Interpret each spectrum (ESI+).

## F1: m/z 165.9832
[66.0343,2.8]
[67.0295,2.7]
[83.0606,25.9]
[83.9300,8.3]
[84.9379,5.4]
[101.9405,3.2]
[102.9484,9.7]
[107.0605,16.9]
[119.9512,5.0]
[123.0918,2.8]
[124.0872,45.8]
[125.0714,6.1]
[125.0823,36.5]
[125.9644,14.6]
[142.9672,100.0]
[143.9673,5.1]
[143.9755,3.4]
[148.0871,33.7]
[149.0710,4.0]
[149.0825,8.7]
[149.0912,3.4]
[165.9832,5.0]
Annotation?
Likely inorganic or metal-containing ion. This scan alone may not settle the call. Estimated probability 0.78. RT 11.8 min.

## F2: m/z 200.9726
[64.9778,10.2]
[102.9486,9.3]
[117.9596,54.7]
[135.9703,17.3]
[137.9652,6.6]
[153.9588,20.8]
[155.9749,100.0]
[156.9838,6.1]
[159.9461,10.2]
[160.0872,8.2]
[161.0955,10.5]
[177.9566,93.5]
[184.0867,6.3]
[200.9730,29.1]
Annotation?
Likely inorganic or metal-containing ion. Estimated probability 0.80. RT 11.8 min.

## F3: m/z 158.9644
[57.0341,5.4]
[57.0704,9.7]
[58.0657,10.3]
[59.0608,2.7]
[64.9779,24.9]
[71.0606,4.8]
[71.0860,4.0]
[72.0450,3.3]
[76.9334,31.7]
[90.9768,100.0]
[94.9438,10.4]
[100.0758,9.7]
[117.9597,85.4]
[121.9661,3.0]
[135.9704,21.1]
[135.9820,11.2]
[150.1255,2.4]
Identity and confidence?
Likely inorganic or metal-containing ion. Estimated probability 0.80. RT 11.8 min.

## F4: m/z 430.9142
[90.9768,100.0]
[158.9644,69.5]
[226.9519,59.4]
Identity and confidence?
Probably not a sample metabolite as such: salt cluster ion, C6H6O12Na7+. Estimated probability 0.84. RT 11.8 min.

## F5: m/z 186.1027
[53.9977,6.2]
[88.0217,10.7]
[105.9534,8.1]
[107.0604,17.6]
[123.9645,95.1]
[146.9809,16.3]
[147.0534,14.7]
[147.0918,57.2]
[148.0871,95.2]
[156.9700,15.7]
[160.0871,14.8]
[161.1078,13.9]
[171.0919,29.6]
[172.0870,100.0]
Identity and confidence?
Tentative composition C11H12N3+. Possibly formed in the source. Estimated probability 0.74. RT 11.8 min.
Peak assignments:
107.0604 C6H7N2+
147.0918 C9H11N2+
148.0871 C8H10N3+
160.0871 C9H10N3+
172.0870 C10H10N3+

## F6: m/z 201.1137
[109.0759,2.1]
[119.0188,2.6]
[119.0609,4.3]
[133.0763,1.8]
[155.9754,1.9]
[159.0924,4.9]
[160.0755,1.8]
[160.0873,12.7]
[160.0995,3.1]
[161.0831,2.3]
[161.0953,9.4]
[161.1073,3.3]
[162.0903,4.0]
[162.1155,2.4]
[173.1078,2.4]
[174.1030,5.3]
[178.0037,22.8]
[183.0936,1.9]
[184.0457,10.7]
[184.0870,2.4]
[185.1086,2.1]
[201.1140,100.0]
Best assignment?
Tentative composition C11H13N4+. The call may need more than this one scan. Estimated probability 0.75. RT 11.8 min.
Peak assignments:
109.0759 C6H9N2+
119.0609 C7H7N2+
133.0763 C8H9N2+
159.0924 C10H11N2+
160.0873 C9H10N3+
160.0995 C10H12N2+•
161.0831 C8H9N4+
161.0953 C9H11N3+•
161.1073 C10H13N2+
162.0903 C8H10N4+•
174.1030 C10H12N3+
184.0870 C11H10N3+
201.1140 precursor

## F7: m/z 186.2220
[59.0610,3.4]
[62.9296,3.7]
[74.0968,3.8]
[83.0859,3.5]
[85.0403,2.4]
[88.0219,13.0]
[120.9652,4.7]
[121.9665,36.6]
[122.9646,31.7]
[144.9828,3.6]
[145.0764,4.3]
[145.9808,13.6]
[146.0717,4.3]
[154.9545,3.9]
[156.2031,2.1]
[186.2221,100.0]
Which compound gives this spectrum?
Tentative composition C12H28N+. RT 11.8 min.

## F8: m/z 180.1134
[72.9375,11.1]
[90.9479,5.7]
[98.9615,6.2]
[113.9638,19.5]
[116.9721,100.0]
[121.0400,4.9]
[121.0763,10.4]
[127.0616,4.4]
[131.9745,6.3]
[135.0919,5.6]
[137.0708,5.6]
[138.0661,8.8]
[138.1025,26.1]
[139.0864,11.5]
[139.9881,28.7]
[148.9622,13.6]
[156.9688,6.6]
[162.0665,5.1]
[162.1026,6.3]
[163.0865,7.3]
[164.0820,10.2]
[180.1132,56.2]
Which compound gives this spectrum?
Tentative composition C9H14N3O+. Another ion of the same compound would help confirm this. Some main peaks are unassigned, so the spectrum may be mixed. RT 11.7 min.

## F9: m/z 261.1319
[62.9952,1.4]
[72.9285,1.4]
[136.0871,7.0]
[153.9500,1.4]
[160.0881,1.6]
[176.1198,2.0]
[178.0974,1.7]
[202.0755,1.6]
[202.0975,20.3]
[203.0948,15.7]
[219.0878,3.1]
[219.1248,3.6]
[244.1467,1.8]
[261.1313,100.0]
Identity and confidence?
Tentative composition C10H22NaO6+. Another ion of the same compound would help confirm this. RT 11.7 min.

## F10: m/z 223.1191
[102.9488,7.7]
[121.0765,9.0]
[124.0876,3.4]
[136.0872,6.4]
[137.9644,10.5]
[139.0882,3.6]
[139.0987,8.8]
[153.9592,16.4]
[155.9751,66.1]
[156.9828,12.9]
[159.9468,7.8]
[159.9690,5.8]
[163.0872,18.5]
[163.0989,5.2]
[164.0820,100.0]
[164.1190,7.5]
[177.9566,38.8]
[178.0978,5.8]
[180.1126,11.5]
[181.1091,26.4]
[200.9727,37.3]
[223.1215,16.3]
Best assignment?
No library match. Formula: undetermined. Losses from the precursor: C2H2O to 181.1091, HNCO to 180.1126. RT 11.7 min.

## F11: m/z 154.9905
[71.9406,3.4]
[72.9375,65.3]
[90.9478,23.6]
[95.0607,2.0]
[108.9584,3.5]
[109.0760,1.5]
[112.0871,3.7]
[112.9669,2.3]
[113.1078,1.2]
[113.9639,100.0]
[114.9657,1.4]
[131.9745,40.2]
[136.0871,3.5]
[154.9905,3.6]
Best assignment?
Likely inorganic or metal-containing ion. Estimated probability 0.80. RT 11.8 min.

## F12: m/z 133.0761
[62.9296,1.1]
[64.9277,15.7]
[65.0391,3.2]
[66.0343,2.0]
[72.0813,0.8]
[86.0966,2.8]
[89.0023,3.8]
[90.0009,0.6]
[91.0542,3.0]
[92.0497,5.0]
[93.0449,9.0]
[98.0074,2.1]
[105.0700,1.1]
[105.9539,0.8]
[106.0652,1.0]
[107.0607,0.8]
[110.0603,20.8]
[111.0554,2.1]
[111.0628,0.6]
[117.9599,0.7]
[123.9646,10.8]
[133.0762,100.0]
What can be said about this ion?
Tentative composition C8H9N2+. Another ion of the same compound would help confirm this. RT 11.8 min.

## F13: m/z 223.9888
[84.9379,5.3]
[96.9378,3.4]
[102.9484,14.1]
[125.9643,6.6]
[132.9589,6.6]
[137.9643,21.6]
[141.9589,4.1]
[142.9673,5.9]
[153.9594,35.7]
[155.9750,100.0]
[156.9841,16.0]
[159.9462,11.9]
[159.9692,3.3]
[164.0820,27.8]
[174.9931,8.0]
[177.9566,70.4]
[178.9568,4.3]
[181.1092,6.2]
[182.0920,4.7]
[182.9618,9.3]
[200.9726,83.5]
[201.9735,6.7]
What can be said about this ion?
Likely inorganic or metal-containing ion. Estimated probability 0.80. RT 11.8 min.

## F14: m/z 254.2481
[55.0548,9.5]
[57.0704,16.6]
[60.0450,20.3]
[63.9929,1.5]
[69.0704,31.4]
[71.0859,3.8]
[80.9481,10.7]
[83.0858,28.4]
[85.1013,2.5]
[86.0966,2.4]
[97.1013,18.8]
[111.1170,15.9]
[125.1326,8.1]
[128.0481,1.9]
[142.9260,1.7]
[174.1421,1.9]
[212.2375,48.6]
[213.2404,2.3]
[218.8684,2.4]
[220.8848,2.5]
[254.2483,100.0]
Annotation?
Likely formula C16H31NO ([M+H]+, ion C16H32NO+). Estimated probability 0.81. RT 11.8 min.
Peak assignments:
55.0548 C4H7+
57.0704 C4H9+
60.0450 C2H6NO+
69.0704 C5H9+
71.0859 C5H11+
83.0858 C6H11+
85.1013 C6H13+
86.0966 C5H12N+
97.1013 C7H13+
111.1170 C8H15+
125.1326 C9H17+
212.2375 C14H30N+
254.2483 precursor

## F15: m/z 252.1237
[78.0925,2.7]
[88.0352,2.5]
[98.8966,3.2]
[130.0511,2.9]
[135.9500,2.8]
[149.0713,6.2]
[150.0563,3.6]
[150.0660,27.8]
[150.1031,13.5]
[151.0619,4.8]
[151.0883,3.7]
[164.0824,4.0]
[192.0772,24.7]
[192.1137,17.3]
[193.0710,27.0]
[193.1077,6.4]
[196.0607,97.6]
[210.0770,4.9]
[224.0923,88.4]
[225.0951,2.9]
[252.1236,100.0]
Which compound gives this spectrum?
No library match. Tentative formulas, best first: C13H18NO4+ 0.31. Losses from the precursor: C2H4 to 224.0923, C4H8 to 196.0607. RT 11.7 min.

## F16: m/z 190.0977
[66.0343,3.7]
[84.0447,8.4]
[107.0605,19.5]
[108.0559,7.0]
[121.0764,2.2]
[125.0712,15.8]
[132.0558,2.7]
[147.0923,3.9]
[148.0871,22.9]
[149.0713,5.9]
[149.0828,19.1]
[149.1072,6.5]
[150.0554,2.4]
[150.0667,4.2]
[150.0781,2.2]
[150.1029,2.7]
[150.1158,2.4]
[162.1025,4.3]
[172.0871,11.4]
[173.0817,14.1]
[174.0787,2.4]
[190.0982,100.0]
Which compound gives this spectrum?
Likely formula C10H11N3O ([M+H]+, ion C10H12N3O+). Estimated probability 0.76. RT 11.8 min.
Candidates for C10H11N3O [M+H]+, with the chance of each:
0.10 Cc1cc(C)n2c(=O)cc(C)nc2n1 (in silico)
0.90 none of these
Peak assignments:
66.0343 C4H4N+
84.0447 C4H6NO+
107.0605 C6H7N2+
108.0559 C5H6N3+
121.0764 C7H9N2+
125.0712 C6H9N2O+
132.0558 C7H6N3+
147.0923 C9H11N2+
148.0871 C8H10N3+
149.0713 C8H9N2O+
149.0828 C9H11NO+•
150.0667 C7H8N3O+
162.1025 C9H12N3+
172.0871 C10H10N3+
174.0787 C10H10N2O+•
190.0982 precursor

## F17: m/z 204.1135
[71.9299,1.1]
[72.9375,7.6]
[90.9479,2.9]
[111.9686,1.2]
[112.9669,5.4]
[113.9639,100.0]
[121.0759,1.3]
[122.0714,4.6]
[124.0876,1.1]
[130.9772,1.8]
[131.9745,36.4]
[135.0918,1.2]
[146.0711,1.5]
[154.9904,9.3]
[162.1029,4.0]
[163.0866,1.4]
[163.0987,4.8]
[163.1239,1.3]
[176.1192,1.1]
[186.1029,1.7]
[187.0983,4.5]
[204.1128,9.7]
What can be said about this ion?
Tentative composition C11H14N3O+. The call may need more than this one scan. Some main peaks are unassigned, so the spectrum may be mixed. RT 11.8 min.

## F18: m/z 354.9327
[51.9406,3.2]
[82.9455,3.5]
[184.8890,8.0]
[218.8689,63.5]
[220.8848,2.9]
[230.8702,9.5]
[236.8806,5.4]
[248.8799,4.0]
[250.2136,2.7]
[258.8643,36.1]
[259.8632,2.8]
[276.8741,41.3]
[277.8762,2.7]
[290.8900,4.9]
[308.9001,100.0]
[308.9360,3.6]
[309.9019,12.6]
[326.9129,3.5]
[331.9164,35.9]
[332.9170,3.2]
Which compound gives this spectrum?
Likely inorganic or metal-containing ion. Estimated probability 0.80. RT 11.8 min.

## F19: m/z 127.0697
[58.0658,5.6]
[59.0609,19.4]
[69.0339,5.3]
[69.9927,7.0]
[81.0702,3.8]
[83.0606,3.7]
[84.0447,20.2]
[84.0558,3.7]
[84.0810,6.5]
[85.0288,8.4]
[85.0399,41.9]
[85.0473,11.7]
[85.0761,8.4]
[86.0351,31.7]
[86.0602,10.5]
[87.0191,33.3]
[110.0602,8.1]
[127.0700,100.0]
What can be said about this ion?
Tentatively 2-amino-4-hydroxy-6-methylpyrimidine, Cc1cc(O)nc(N)n1 (C5H7N3O, [M+H]+). The selected precursor is its M+1 isotope peak. Estimated probability 0.52. RT 11.7 min.

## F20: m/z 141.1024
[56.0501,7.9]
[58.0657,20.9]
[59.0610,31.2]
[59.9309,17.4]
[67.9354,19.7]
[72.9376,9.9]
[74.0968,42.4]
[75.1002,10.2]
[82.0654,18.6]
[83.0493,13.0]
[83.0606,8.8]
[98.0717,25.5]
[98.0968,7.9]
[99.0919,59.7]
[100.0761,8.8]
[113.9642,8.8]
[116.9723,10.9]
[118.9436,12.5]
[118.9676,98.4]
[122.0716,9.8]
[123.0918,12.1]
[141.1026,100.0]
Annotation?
Likely formula C7H12N2O ([M+H]+, ion C7H13N2O+). RT 11.8 min.

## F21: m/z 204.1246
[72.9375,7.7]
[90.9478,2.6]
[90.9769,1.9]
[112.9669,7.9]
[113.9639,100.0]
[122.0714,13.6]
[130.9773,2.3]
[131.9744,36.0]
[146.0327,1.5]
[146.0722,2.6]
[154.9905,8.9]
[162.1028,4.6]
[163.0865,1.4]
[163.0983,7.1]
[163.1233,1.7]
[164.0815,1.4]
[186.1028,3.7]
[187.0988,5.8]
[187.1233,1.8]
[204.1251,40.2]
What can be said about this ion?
The ion is C10H14N5+. Another ion of the same compound would help confirm this. Some main peaks are unassigned, so the spectrum may be mixed. RT 11.8 min.

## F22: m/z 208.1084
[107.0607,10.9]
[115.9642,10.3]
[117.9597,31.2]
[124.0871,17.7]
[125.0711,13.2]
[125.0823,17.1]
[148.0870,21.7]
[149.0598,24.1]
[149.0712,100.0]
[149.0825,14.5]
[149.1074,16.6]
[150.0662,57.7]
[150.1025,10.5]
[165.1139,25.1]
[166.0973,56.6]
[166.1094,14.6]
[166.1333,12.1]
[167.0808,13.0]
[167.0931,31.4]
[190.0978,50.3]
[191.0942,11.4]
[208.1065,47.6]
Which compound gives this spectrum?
Tentative composition C10H14N3O2+. Estimated probability 0.52. RT 11.8 min.
Candidates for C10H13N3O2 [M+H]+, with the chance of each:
0.10 N-(3-acetamido-5-aminophenyl)acetamide, CC(=O)Nc1cc(N)cc(NC(C)=O)c1
0.05 N-(3-acetamido-4-aminophenyl)acetamide, CC(=O)Nc1ccc(N)c(NC(C)=O)c1
0.03 N-(4-acetamido-3-aminophenyl)acetamide, CC(=O)Nc1ccc(NC(C)=O)c(N)c1
0.82 none of these
Peak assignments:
107.0607 C6H7N2+
124.0871 C6H10N3+
125.0711 C6H9N2O+
148.0870 C8H10N3+
149.0598 C9H9O2+
149.0712 C8H9N2O+
149.1074 C9H13N2+
150.0662 C7H8N3O+
150.1025 C8H12N3+
166.0973 C8H12N3O+
166.1094 C9H14N2O+•
167.0808 C8H11N2O2+
190.0978 C10H12N3O+
208.1065 precursor

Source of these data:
Acquired on: Q Exactive
Preparation in this study: Sigma standard mixtures with sulfadimethoxine as internal standard; C18 reversed-phase UHPLC on Thermo Q Exactive, LC-MS/MS, 5 µL injection.
Sample: method: C18 reversed-phase UHPLC, Q Exactive, LC-MS/MS; run type: standard; material: Sigma chemical standard mixture
Study: ONR - Primary - Standards
Tags: metabolomics, ONR, SEED, Standards
